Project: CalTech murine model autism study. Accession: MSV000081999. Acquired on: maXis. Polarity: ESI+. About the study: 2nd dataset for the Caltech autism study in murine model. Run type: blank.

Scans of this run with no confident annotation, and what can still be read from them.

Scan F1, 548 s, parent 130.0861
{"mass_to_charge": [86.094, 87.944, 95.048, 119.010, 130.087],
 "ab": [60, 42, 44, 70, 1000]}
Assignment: Ion formula C6H12NO2+; adduct and structure open.

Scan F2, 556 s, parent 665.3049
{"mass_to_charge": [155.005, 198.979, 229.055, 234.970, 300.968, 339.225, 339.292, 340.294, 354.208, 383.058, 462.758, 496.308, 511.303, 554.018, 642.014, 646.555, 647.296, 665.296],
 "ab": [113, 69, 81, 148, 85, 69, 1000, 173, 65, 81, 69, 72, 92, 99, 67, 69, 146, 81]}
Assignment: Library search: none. Ranked ion formulas (unconfirmed): C29H50N2O13P+ 0.17. Precursor loses H2O to 647.296.

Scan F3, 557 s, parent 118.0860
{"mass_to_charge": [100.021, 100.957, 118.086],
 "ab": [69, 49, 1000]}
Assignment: Tentative composition C5H12NO2+. This scan alone may not settle the call.

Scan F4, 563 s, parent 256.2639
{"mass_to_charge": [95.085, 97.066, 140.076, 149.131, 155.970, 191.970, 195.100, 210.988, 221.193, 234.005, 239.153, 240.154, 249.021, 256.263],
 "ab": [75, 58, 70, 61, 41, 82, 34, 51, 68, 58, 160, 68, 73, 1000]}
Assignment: Tentative composition C16H34NO+. This scan alone may not settle the call.

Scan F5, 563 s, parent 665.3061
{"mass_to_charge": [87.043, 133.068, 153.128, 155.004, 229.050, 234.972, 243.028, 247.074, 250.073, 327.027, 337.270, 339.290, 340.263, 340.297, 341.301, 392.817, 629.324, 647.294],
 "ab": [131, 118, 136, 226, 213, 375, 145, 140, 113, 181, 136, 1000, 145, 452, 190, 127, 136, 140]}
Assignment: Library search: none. Ranked ion formulas (unconfirmed): C36H45N2O10+ 0.18. Precursor loses H2O to 647.294.

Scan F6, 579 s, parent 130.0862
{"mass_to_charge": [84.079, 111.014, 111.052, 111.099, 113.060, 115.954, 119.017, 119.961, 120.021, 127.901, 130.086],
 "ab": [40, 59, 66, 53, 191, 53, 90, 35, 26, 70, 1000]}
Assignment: Ion formula C6H12NO2+; adduct and structure open.

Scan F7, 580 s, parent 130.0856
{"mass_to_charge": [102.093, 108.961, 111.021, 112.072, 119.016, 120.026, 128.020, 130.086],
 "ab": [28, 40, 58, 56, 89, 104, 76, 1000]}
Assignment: Tentative composition C6H12NO2+.

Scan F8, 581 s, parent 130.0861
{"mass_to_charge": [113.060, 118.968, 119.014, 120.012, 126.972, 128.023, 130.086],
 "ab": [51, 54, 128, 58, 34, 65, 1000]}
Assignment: Ion formula C6H12NO2+; adduct and structure open.
